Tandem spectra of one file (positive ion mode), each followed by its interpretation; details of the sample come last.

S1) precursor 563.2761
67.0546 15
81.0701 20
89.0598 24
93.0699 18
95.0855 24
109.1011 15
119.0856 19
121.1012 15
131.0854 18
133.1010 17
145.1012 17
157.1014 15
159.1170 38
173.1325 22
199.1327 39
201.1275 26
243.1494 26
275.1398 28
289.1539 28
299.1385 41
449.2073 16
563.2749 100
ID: Small ions: 173.1325 C13H17+, 159.1170 C12H15+, 157.1014 C12H13+, 145.1012 C11H13+, 131.0854 C10H11+, 119.0856 C9H11+, 109.1011 C8H13+, 95.0855 C7H11+, 93.0699 C7H9+, 89.0598 C4H9O2+, 81.0701 C6H9+, 67.0546 C5H7+. Possible markers: 89.0598 (polyethylene glycol unit). Candidate ion formulas, none certain: C32H39N2O7+ (100% of fragment height). Retention time: 5.8 min.

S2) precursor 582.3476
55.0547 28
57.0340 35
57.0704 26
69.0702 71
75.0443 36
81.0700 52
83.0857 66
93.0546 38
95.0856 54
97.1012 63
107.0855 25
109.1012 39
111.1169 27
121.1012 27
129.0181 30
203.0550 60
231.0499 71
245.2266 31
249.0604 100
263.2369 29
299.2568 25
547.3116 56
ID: Precursor loses H2O + NH3 to 547.3116. Small ions: 111.1169 C8H15+, 109.1012 C8H13+, 107.0855 C8H11+, 97.1012 C7H13+, 95.0856 C7H11+, 93.0546 C3H9O3+, 83.0857 C6H11+, 81.0700 C6H9+, 75.0443 C3H7O2+, 69.0702 C5H9+, 57.0704 C4H9+, 57.0340 C3H5O+, 55.0547 C4H7+. Retention time: 5.2 min.

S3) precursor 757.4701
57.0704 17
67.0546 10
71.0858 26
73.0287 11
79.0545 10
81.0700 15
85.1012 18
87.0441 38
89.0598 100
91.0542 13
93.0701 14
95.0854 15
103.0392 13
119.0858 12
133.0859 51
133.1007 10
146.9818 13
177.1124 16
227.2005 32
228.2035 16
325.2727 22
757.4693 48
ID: Small ions: 119.0858 C9H11+, 103.0392 C4H7O3+, 95.0854 C7H11+, 93.0701 C7H9+, 91.0542 C7H7+, 89.0598 C4H9O2+, 87.0441 C4H7O2+, 85.1012 C6H13+, 81.0700 C6H9+, 79.0545 C6H7+, 73.0287 C3H5O2+, 71.0858 C5H11+, 67.0546 C5H7+, 57.0704 C4H9+. Possible markers: 89.0598 (polyethylene glycol unit). Candidate ion formulas, none certain: C40H69O13+ (92% of fragment height). Retention time: 7.6 min.

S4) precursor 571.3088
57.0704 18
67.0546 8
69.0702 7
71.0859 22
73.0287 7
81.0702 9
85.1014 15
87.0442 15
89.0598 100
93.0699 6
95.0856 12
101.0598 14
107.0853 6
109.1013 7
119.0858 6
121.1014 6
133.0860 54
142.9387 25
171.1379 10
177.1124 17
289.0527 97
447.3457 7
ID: Small ions: 119.0858 C9H11+, 109.1013 C8H13+, 107.0853 C8H11+, 101.0598 C5H9O2+, 95.0856 C7H11+, 93.0699 C7H9+, 89.0598 C4H9O2+, 87.0442 C4H7O2+, 85.1014 C6H13+, 81.0702 C6H9+, 73.0287 C3H5O2+, 71.0859 C5H11+, 69.0702 C5H9+, 67.0546 C5H7+, 57.0704 C4H9+. Possible markers: 89.0598 (polyethylene glycol unit). Candidate ion formulas, none certain: C27H48NaO11+ (94% of fragment height). Retention time: 6.1 min.

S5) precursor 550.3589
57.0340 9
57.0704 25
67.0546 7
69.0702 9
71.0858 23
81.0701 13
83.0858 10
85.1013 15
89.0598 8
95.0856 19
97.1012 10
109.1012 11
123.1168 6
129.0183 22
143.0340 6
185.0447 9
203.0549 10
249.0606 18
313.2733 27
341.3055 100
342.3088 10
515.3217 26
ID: Ion formula probably C27H52NO10+. Retention time: 7.7 min.
Structure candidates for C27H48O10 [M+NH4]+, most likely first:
- CCCCCCCCCCCCCCCCCC(=O)OCC(O)COC(=O)CC(O)(CC(=O)O)C(=O)O 15%
- CCCCCCCCCCCCCCCCCC(=O)OCC(CO)OC(=O)CC(O)(CC(=O)O)C(=O)O 6%
- CCCCCCCCCCCCCCCCCC(=O)OCC(CO)OC(=O)C(O)(CC(=O)O)CC(=O)O 5%
- CCCCCCCCCCCCCCCCCC(=O)OC(CO)COC(=O)CC(O)(CC(=O)O)C(=O)O 3%
- not listed 71%
Peak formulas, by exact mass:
- 57.0340 C3H5O+
- 57.0704 C4H9+
- 67.0546 C5H7+
- 69.0702 C5H9+
- 71.0858 C5H11+
- 81.0701 C6H9+
- 83.0858 C6H11+
- 85.1013 C6H13+
- 89.0598 C4H9O2+
- 95.0856 C7H11+
- 97.1012 C7H13+
- 109.1012 C8H13+
- 123.1168 C9H15+
- 129.0183 C5H5O4+
- 143.0340 C6H7O4+
- 185.0447 C8H9O5+
- 203.0549 C8H11O6+
- 249.0606 C9H13O8+
- 313.2733 C19H37O3+
- 341.3055 C21H41O3+
- 515.3217 C27H47O9+ (H2O + NH3 lost)

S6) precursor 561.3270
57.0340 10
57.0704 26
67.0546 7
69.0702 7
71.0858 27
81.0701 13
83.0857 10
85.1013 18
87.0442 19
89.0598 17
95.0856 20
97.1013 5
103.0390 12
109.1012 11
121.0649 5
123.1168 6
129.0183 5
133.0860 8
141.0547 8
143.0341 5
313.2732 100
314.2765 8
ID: Ion formula probably C28H49O11+. Retention time: 6.8 min.
Peak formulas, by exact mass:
- 57.0340 C3H5O+
- 57.0704 C4H9+
- 67.0546 C5H7+
- 69.0702 C5H9+
- 71.0858 C5H11+
- 81.0701 C6H9+
- 83.0857 C6H11+
- 85.1013 C6H13+
- 87.0442 C4H7O2+
- 89.0598 C4H9O2+
- 95.0856 C7H11+
- 97.1013 C7H13+
- 103.0390 C4H7O3+
- 109.1012 C8H13+
- 121.0649 C8H9O+
- 123.1168 C9H15+
- 129.0183 C5H5O4+
- 141.0547 C7H9O3+
- 143.0341 C6H7O4+
- 313.2732 C19H37O3+

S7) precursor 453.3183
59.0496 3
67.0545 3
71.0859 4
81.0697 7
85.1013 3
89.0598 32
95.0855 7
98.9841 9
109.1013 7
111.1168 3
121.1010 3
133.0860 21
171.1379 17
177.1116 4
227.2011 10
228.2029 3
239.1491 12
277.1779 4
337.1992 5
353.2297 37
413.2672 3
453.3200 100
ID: Ion formula probably C24H46NaO6+. Retention time: 7.6 min.
Structure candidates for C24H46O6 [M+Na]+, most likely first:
- Sorbitan stearate, CCCCCCCCCCCCCCCCCC(=O)OCC(O)C1OCC(O)C1O 35%
- not listed 65%
Peak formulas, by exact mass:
- 59.0496 C3H7O+
- 67.0545 C5H7+
- 71.0859 C5H11+
- 81.0697 C6H9+
- 85.1013 C6H13+
- 95.0855 C7H11+
- 109.1013 C8H13+
- 111.1168 C8H15+
- 171.1379 C10H19O2+
- 227.2011 C14H27O2+
- 239.1491 C10H23O6+
- 277.1779 C15H26NaO3+
- 337.1992 C17H30NaO5+
- 353.2297 C18H34NaO5+
- 453.3200 C24H46NaO6+ precursor

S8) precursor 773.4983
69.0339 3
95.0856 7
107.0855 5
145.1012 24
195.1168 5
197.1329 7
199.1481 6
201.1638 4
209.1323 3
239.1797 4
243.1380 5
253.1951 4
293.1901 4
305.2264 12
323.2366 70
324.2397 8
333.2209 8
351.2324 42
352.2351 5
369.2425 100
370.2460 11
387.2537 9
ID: Ion formula probably C48H69O8+. Retention time: 5.3 min.
Peak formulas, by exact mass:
- 95.0856 C7H11+
- 107.0855 C8H11+
- 145.1012 C11H13+
- 195.1168 C15H15+
- 197.1329 C15H17+
- 199.1481 C15H19+
- 239.1797 C18H23+
- 243.1380 C16H19O2+
- 253.1951 C19H25+
- 305.2264 C23H29+
- 323.2366 C23H31O+
- 333.2209 C24H29O+
- 351.2324 C24H31O2+
- 369.2425 C24H33O3+
- 387.2537 C24H35O4+

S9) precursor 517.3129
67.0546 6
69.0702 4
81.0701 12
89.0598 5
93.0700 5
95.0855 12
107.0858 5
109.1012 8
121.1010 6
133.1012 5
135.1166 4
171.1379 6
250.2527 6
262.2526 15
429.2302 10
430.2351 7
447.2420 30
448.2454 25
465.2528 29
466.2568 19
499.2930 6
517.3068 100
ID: Small ions: 135.1166 C10H15+, 109.1012 C8H13+, 107.0858 C8H11+, 95.0855 C7H11+, 93.0700 C7H9+, 89.0598 C4H9O2+, 81.0701 C6H9+, 69.0702 C5H9+, 67.0546 C5H7+. Possible markers: 89.0598 (polyethylene glycol unit). Retention time: 5.4 min.

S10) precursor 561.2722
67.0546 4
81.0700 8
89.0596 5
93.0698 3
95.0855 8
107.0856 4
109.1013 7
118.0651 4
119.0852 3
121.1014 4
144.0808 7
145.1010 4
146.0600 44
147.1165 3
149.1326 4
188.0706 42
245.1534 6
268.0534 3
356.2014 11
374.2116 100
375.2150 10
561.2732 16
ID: Small ions: 144.0808 C10H10N+, 109.1013 C8H13+, 95.0855 C7H11+, 81.0700 C6H9+. Retention time: 5.2 min.

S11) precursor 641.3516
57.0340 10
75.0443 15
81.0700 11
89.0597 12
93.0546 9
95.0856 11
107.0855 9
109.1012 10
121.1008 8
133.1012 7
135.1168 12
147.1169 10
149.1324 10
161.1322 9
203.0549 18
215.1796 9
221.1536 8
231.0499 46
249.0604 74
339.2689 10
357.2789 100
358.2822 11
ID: Ion formula probably C33H53O12+. Retention time: 5.2 min.
Peak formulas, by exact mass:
- 57.0340 C3H5O+
- 75.0443 C3H7O2+
- 81.0700 C6H9+
- 89.0597 C4H9O2+
- 93.0546 C3H9O3+
- 95.0856 C7H11+
- 107.0855 C8H11+
- 109.1012 C8H13+
- 135.1168 C10H15+
- 147.1169 C11H15+
- 149.1324 C11H17+
- 161.1322 C12H17+
- 203.0549 C8H11O6+
- 215.1796 C16H23+
- 221.1536 C14H21O2+
- 231.0499 C9H11O7+
- 249.0604 C9H13O8+
- 339.2689 C24H35O+
- 357.2789 C24H37O2+

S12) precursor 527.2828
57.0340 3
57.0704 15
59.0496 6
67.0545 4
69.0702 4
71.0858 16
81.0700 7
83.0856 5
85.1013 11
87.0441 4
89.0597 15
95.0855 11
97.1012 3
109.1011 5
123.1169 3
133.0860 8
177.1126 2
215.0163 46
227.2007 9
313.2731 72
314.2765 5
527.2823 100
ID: Small ions: 109.1011 C8H13+, 95.0855 C7H11+, 89.0597 C4H9O2+, 85.1013 C6H13+, 83.0856 C6H11+, 81.0700 C6H9+, 71.0858 C5H11+, 69.0702 C5H9+, 67.0545 C5H7+, 59.0496 C3H7O+, 57.0704 C4H9+. Possible markers: 89.0597 (polyethylene glycol unit). Candidate ion formulas, none certain: C25H44NaO10+ (96% of fragment height). Retention time: 7.1 min.

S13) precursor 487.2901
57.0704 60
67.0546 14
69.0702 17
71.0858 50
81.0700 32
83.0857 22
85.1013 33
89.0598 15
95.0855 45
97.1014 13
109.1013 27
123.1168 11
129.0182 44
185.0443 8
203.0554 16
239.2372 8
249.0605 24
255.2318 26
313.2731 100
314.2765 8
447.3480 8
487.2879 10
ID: Ion formula probably C25H43O9+. Retention time: 7.1 min.
Peak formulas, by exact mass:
- 57.0704 C4H9+
- 67.0546 C5H7+
- 69.0702 C5H9+
- 71.0858 C5H11+
- 81.0700 C6H9+
- 83.0857 C6H11+
- 85.1013 C6H13+
- 89.0598 C4H9O2+
- 95.0855 C7H11+
- 97.1014 C7H13+
- 109.1013 C8H13+
- 123.1168 C9H15+
- 129.0182 C5H5O4+
- 185.0443 C8H9O5+
- 203.0554 C8H11O6+
- 239.2372 C16H31O+
- 249.0605 C9H13O8+
- 255.2318 C16H31O2+
- 313.2731 C19H37O3+
- 487.2879 C25H43O9+ precursor

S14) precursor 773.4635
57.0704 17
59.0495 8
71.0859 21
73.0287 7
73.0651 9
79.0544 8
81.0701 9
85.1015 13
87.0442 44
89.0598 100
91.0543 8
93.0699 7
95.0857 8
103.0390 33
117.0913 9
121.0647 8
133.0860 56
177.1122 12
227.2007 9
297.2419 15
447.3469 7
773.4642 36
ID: Small ions: 121.0647 C8H9O+, 117.0913 C6H13O2+, 103.0390 C4H7O3+, 95.0857 C7H11+, 93.0699 C7H9+, 91.0543 C7H7+, 89.0598 C4H9O2+, 87.0442 C4H7O2+, 85.1015 C6H13+, 81.0701 C6H9+, 79.0544 C6H7+, 73.0651 C4H9O+, 73.0287 C3H5O2+, 71.0859 C5H11+, 59.0495 C3H7O+, 57.0704 C4H9+. Possible markers: 89.0598 (polyethylene glycol unit). Retention time: 6.9 min.

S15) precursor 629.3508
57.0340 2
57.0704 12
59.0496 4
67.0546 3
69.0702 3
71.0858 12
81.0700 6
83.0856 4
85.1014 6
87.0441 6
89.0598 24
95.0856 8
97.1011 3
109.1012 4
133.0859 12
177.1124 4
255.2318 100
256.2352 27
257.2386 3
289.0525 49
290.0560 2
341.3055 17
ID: Small ions: 95.0856 C7H11+, 89.0598 C4H9O2+, 87.0441 C4H7O2+, 85.1014 C6H13+, 81.0700 C6H9+, 71.0858 C5H11+, 57.0704 C4H9+. Possible markers: 89.0598 (polyethylene glycol unit). Candidate ion formulas, none certain: C30H54NaO12+ (90% of fragment height). Retention time: 7.3 min.

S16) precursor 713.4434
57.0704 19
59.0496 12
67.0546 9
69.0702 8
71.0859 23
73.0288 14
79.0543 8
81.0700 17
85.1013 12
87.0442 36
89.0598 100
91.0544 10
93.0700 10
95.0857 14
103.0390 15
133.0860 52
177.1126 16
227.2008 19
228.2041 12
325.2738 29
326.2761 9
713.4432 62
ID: Small ions: 103.0390 C4H7O3+, 95.0857 C7H11+, 93.0700 C7H9+, 91.0544 C7H7+, 89.0598 C4H9O2+, 87.0442 C4H7O2+, 85.1013 C6H13+, 81.0700 C6H9+, 79.0543 C6H7+, 73.0288 C3H5O2+, 71.0859 C5H11+, 69.0702 C5H9+, 67.0546 C5H7+, 59.0496 C3H7O+, 57.0704 C4H9+. Possible markers: 89.0598 (polyethylene glycol unit). Candidate ion formulas, none certain: C33H65N2O14+ (93% of fragment height). Retention time: 7.6 min.

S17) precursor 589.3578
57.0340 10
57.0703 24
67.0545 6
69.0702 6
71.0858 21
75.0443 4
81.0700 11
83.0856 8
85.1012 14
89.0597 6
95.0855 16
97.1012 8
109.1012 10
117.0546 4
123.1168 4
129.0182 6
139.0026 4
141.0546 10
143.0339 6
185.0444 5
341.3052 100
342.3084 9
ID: Ion formula probably C30H53O11+. Retention time: 7.5 min.
Peak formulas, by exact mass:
- 57.0340 C3H5O+
- 57.0703 C4H9+
- 67.0545 C5H7+
- 69.0702 C5H9+
- 71.0858 C5H11+
- 75.0443 C3H7O2+
- 81.0700 C6H9+
- 83.0856 C6H11+
- 85.1012 C6H13+
- 89.0597 C4H9O2+
- 95.0855 C7H11+
- 97.1012 C7H13+
- 109.1012 C8H13+
- 129.0182 C5H5O4+
- 141.0546 C7H9O3+
- 143.0339 C6H7O4+
- 185.0444 C8H9O5+
- 341.3052 C21H41O3+

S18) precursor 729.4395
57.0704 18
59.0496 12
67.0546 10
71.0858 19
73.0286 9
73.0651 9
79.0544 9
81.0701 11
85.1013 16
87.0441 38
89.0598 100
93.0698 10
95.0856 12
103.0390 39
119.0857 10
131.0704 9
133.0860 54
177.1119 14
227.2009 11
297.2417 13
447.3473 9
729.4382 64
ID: Small ions: 131.0704 C6H11O3+, 119.0857 C9H11+, 103.0390 C4H7O3+, 95.0856 C7H11+, 93.0698 C7H9+, 89.0598 C4H9O2+, 87.0441 C4H7O2+, 85.1013 C6H13+, 81.0701 C6H9+, 79.0544 C6H7+, 73.0651 C4H9O+, 73.0286 C3H5O2+, 71.0858 C5H11+, 67.0546 C5H7+, 59.0496 C3H7O+, 57.0704 C4H9+. Possible markers: 89.0598 (polyethylene glycol unit). Candidate ion formulas, none certain: C38H65O13+ (100% of fragment height). Retention time: 6.9 min.

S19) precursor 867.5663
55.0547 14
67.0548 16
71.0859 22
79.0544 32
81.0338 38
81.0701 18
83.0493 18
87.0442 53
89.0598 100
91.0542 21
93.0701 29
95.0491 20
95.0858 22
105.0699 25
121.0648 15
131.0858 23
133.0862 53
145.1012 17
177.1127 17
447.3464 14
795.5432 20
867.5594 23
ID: Ion formula probably C44H83O16+. Another ion of the same compound would help confirm this. Retention time: 6.3 min.
Peak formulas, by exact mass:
- 55.0547 C4H7+
- 67.0548 C5H7+
- 71.0859 C5H11+
- 79.0544 C6H7+
- 81.0338 C5H5O+
- 81.0701 C6H9+
- 83.0493 C5H7O+
- 87.0442 C4H7O2+
- 89.0598 C4H9O2+
- 91.0542 C7H7+
- 93.0701 C7H9+
- 95.0491 C6H7O+
- 95.0858 C7H11+
- 105.0699 C8H9+
- 121.0648 C8H9O+
- 131.0858 C10H11+
- 145.1012 C11H13+
- 177.1127 C8H17O4+
- 447.3464 C28H47O4+
- 795.5432 C41H79O14+ (C3H4O2 lost)
- 867.5594 C44H83O16+ precursor

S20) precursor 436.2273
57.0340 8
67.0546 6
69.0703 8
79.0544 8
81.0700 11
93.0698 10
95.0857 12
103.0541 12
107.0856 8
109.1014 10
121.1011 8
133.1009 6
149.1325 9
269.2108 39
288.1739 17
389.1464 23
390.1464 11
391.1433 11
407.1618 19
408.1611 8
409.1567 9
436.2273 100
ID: Small ions: 149.1325 C11H17+, 109.1014 C8H13+, 107.0856 C8H11+, 103.0541 C8H7+, 95.0857 C7H11+, 93.0698 C7H9+, 81.0700 C6H9+, 79.0544 C6H7+, 69.0703 C5H9+, 67.0546 C5H7+, 57.0340 C3H5O+. Retention time: 5.6 min.

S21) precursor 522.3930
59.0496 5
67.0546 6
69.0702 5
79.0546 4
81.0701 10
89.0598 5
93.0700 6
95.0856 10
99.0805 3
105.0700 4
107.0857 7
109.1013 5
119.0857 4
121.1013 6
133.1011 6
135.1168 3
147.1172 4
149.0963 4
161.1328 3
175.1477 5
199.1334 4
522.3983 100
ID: Small ions: 161.1328 C12H17+, 149.0963 C10H13O+, 147.1172 C11H15+, 135.1168 C10H15+, 119.0857 C9H11+, 109.1013 C8H13+, 107.0857 C8H11+, 105.0700 C8H9+, 99.0805 C6H11O+, 95.0856 C7H11+, 93.0700 C7H9+, 89.0598 C4H9O2+, 81.0701 C6H9+, 79.0546 C6H7+, 69.0702 C5H9+, 67.0546 C5H7+, 59.0496 C3H7O+. Possible markers: 89.0598 (polyethylene glycol unit). Candidate ion formulas, none certain: C27H57NO6P+ (100% of fragment height). Retention time: 5.8 min.

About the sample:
Source: Homo sapiens
Instrument: Q Exactive
Study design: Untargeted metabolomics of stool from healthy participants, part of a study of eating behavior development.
Method: C18 RP-UHPLC, Q Exactive, positive mode
Clinical group: healthy
Extract: ethanol-water (9:1)
Material: stool
Data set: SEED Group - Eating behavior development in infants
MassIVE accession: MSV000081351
